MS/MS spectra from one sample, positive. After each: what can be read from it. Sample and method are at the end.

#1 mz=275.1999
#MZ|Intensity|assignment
81.0700|22|C6H9+ (C12H18O2 lost)
93.0698|23|C7H9+ (C11H18O2 lost)
95.0854|28|C7H11+ (C11H16O2 lost)
109.1011|20|C8H13+ (C10H14O2 lost)
133.1012|25|C10H13+ (C8H14O2 lost)
147.1163|35|C11H15+ (C7H12O2 lost)
161.1321|31|C12H17+ (C6H10O2 lost)
202.0316|35|
215.1791|21|C16H23+ (C2H4O2 lost)
275.2000|100|precursor
Interpretation: The ion is C18H27O2+. Estimated probability 1.00. Observed at 343 s.

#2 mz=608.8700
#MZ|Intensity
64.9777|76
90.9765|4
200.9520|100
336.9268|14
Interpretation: Reads as inorganic or metal-containing ion. Estimated probability 0.80. Observed at 709 s.

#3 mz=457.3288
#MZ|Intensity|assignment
56.0713|4|
69.9167|3|
99.9455|4|
415.2805|100|C24H40NaO4+ (C3H6 lost)
416.2852|56|
457.3277|31|precursor
Interpretation: C27H46NaO4+; most likely C27H46O4 as [M+Na]+. No structure assigned. Likely class: Steroids and steroid derivatives. Estimated probability 0.73. Observed at 343 s.

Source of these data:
Sample origin: Rattus norvegicus
Acquired on: Q Exactive
Extract: 50% MeOH
Method: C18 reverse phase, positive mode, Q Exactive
Setting: site NY
Material: cecum
Title: CMI - SEED - Cecum Metabolomics
